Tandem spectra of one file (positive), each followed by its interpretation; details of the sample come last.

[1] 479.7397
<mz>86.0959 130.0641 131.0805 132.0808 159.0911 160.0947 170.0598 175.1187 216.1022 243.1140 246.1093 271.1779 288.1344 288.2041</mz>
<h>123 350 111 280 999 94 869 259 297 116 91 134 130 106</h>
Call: By mass alone: 159.0911 C10H11N2+, 132.0808 C9H10N+, 131.0805 C5H11N2O2+, 130.0641 C9H8N+, 86.0959 C5H12N+. Elutes at 3.8 min.

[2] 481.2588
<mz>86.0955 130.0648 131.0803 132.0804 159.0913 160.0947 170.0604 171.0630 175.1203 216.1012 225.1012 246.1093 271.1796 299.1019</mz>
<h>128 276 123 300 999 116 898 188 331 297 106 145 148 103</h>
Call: By mass alone: 159.0913 C10H11N2+, 132.0804 C9H10N+, 130.0648 C9H8N+, 86.0955 C5H12N+. Elutes at 3.8 min.

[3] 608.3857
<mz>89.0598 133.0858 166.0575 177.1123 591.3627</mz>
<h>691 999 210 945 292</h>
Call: [M+NH4]+ of C26H54O14, probably HO-PEG13-OH, OCCOCCOCCOCCOCCOCCOCCOCCOCCOCCOCCOCCOCCO. Likely class: Organooxygen compounds. Elutes at 3.9 min.
Peak formulas, by exact mass: 89.0598 = C4H9O2+ (piece *CCOCCO); 133.0858 = C6H13O3+ (piece *CCOCCOCCO); 177.1123 = C8H17O4+ (piece *CCOCCOCCOCCO)
Candidates for C26H54O14 [M+NH4]+, with the chance of each: HO-PEG13-OH, OCCOCCOCCOCCOCCOCCOCCOCCOCCOCCOCCOCCOCCO (0.74); other (0.26)

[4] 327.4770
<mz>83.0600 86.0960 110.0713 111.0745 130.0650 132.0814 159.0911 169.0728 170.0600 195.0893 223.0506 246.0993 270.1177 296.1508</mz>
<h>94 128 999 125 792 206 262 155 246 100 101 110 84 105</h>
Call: By mass alone: 86.0960 C5H12N+, 83.0600 C4H7N2+. Elutes at 4.0 min.

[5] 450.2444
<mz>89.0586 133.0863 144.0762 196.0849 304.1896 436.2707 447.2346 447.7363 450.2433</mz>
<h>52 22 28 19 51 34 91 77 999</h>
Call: By mass alone: 144.0762 C5H10N3O2+, 133.0863 C6H13O3+. Elutes at 4.3 min.

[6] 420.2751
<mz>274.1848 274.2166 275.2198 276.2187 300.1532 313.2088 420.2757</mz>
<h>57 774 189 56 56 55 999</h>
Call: Tentative composition C24H38NO5+. A better scan would help confirm this. Elutes at 5.1 min.
Peak formulas, by exact mass: 274.2166 = C18H28NO+; 420.2757 = C24H38NO5+ (precursor)

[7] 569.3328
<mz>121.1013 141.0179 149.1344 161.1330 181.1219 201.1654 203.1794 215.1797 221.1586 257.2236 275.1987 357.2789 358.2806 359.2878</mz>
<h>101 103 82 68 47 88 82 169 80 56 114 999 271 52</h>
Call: [M+H]+ of C30H48O10; probably CC(CCC(=O)O)C1CCC2C3C(O)CC4CC(OC5OC(C(=O)O)C(O)C(O)C5O)CCC4(C)C3CCC12C or a near isomer. Elutes at 5.7 min.
Peak formulas, by exact mass: 121.1013 = C9H13+; 141.0179 = C6H5O4+; 161.1330 = C12H17+; 181.1219 = C11H17O2+; 203.1794 = C15H23+; 215.1797 = C16H23+; 275.1987 = C18H27O2+; 357.2789 = C24H37O2+

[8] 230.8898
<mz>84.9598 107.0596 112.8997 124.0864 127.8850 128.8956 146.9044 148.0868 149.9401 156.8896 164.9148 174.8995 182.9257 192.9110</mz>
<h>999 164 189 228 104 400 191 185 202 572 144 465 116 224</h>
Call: Likely inorganic or metal-containing ion. Elutes at 13.4 min.

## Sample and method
Organism or sample type: Homo sapiens
Instrument: maXis
Preparation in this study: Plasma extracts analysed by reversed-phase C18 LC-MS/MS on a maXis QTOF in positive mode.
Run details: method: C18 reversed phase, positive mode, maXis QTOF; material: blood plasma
Project: ONR - Human-Plasma - QTOF
Keywords: human, plasma
